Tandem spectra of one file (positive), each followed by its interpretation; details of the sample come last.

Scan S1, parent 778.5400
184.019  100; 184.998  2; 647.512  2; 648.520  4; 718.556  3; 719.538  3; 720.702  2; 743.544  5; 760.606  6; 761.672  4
Best ion formula, uncertain: C44H77NO8P+. This scan alone may not settle the call. Some main peaks are unassigned, so the spectrum may be mixed. tR 933 s.

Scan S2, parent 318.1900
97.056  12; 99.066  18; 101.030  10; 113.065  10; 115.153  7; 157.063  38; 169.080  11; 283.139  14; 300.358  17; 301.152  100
Composition C15H28NO6+; not identified further. This scan alone may not settle the call. tR 936 s.

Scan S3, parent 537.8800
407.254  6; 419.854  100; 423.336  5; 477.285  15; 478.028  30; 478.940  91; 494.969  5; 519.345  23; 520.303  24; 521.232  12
Reads as inorganic or metal-containing ion. This scan alone may not settle the call. tR 949 s.

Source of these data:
Instrument: LTQ Velos ETD
Run type: pooled QC
Method: LC-MS/MS lipidomics, positive mode
Study: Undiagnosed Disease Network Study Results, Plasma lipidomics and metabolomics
